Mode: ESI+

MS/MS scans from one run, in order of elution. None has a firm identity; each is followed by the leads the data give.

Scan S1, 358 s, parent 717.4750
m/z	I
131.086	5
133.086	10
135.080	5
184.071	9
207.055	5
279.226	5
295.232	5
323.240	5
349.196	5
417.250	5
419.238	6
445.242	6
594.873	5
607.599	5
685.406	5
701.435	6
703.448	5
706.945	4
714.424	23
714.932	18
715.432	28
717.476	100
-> Small ions: 135.080 C9H11O+, 133.086 C6H13O3+. Possible markers: 133.086 (polyethylene glycol unit). No formula scored well. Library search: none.

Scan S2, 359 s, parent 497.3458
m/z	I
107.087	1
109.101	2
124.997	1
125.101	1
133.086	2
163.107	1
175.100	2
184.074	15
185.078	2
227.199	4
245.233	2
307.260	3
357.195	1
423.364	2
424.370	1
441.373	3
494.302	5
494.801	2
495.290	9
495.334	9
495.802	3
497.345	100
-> Small ions: 163.107 C6H15N2O3+, 133.086 C6H13O3+, 109.101 C8H13+. No formula scored well. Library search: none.

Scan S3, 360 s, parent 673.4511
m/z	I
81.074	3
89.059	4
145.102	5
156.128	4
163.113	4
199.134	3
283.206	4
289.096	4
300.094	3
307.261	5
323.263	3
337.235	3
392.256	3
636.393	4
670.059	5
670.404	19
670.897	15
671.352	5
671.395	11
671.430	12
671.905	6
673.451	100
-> Ion formula probably C34H66NaO11+. The call may need more than this one scan.

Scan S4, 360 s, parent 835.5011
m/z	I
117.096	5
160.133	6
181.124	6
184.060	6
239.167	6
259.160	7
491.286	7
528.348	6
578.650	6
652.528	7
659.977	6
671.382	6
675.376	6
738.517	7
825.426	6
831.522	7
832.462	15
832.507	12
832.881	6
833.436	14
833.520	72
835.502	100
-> Small ions: 160.133 C8H18NO2+. No formula scored well. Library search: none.

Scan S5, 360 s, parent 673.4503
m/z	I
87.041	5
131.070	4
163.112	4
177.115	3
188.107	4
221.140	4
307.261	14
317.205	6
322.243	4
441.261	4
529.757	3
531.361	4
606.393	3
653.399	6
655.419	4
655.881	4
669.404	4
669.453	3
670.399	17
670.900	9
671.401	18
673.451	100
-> Small ions: 163.112 C11H15O+, 131.070 C6H11O3+. No formula scored well. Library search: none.

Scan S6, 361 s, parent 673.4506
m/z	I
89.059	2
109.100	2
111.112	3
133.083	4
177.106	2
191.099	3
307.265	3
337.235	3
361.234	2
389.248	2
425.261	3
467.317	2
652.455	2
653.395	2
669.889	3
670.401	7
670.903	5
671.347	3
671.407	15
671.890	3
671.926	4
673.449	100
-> Small ions: 109.100 C8H13+, 89.059 C4H9O2+. No formula scored well. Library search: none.

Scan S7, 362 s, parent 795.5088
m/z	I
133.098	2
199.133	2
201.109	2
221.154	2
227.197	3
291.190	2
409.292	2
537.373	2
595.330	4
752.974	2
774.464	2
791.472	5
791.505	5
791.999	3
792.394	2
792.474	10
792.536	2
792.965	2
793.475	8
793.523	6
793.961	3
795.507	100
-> Ion formula probably C38H76NaO15+. This ion alone may not settle the call.

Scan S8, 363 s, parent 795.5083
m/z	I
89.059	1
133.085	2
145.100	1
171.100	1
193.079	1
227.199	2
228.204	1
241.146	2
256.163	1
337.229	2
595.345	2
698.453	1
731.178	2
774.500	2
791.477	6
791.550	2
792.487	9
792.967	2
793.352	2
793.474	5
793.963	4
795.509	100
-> Ion formula probably C38H76NaO15+. This ion alone may not settle the call.

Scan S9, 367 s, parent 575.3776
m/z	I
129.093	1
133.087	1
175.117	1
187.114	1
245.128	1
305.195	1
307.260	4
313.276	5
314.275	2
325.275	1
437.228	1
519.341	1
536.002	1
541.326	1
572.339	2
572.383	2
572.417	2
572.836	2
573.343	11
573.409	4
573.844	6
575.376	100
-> Ion formula probably C28H56NaO10+. A better scan would help confirm this.

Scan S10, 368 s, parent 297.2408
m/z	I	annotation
79.051	8
81.071	12
95.085	38	C7H11+
97.066	8
99.081	8
107.085	13	C8H11+ loss of C10H22O3
109.096	16
112.990	9
121.098	9
127.105	10
131.092	10
169.123	54
169.155	10
195.130	8
231.202	12
233.227	8
266.129	9
268.141	9
270.107	10
279.230	100	C18H31O2+ loss of H2O
280.225	10
285.236	9
-> Ion formula C18H33O3+; adduct and structure open. A better scan would help confirm this. Estimated probability 0.93.

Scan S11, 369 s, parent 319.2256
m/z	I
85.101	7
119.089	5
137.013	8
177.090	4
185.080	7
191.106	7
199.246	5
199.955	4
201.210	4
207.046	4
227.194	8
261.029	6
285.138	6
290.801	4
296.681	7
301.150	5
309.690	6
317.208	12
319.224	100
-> Ion formula probably C20H31O3+. A better scan would help confirm this.

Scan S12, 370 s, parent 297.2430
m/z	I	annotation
81.073	10
95.083	8
109.104	8
121.100	15
127.113	10
137.131	11
155.142	9	C10H19O+ loss of C8H14O2
167.099	9
169.120	13
169.155	23
170.170	8
183.137	82	C11H19O2+ loss of C7H14O
184.137	18
209.152	12
251.237	74	C17H31O+ loss of CH2O2
252.244	29
261.222	15	C18H29O+ loss of 2 H2O
262.242	9
277.236	8
279.232	100	C18H31O2+ loss of H2O
280.183	13
280.231	27
-> Ion formula C18H33O3+; adduct and structure open. A better scan would help confirm this. Estimated probability 0.97.

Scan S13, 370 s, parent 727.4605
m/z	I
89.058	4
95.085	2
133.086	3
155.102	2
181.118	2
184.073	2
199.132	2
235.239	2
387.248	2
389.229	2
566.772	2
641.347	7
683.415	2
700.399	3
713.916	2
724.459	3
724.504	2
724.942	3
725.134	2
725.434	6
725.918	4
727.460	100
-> Small ions: 133.086 C6H13O3+, 95.085 C7H11+. Possible markers: 133.086 (polyethylene glycol unit). No formula scored well. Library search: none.

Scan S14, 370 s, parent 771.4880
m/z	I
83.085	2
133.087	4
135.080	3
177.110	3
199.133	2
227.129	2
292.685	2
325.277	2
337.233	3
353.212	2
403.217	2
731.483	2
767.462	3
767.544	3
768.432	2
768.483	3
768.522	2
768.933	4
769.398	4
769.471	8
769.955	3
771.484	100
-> Ion formula probably C41H71O13+. A better scan would help confirm this.

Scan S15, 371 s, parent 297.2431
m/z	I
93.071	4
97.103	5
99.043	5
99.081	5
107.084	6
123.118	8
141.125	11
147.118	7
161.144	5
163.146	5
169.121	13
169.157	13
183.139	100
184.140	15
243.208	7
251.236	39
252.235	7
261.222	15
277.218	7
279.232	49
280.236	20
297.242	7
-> Ion formula C18H33O3+; adduct and structure open. A better scan would help confirm this.

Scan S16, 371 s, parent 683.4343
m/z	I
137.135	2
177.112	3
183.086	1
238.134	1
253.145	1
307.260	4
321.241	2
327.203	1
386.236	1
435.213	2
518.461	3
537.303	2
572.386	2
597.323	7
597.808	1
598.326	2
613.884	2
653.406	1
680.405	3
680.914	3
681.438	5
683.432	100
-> Ion formula probably C37H63O11+. A better scan would help confirm this.

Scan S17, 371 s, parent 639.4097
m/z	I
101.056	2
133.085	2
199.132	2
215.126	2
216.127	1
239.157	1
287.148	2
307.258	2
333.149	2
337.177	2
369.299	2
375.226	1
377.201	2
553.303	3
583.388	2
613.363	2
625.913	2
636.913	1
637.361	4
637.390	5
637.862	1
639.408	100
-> Ion formula C35H59O10+; adduct and structure open. A better scan would help confirm this.

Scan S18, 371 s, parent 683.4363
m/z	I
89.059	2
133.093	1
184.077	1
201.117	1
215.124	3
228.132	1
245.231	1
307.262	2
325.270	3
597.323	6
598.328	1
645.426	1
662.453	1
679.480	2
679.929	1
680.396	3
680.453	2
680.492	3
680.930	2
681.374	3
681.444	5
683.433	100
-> Ion formula probably C37H63O11+. A better scan would help confirm this.

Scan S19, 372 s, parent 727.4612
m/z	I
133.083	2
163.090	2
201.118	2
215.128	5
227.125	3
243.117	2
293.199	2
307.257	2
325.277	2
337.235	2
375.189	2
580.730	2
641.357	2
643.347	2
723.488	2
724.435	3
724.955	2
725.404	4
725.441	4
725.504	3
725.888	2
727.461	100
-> Ion formula probably C39H67O12+. A better scan would help confirm this.

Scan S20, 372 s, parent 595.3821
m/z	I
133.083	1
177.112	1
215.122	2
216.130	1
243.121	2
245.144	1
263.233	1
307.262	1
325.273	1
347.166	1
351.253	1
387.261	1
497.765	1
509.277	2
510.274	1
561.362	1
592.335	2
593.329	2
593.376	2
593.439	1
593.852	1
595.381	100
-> Ion formula probably C33H55O9+. A better scan would help confirm this.

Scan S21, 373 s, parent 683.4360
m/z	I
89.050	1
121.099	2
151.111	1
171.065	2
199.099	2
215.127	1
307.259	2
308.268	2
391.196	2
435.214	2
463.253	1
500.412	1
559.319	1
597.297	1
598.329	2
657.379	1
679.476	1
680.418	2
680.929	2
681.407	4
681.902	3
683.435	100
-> Ion formula probably C37H63O11+. A better scan would help confirm this.

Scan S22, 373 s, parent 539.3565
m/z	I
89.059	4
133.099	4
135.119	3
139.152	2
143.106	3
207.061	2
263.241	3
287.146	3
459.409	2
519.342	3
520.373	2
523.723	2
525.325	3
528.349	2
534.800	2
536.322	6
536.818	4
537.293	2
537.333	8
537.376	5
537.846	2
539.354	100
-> Small ions: 143.106 C8H15O2+, 89.059 C4H9O2+. Possible markers: 89.059 (polyethylene glycol unit). No formula scored well. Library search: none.
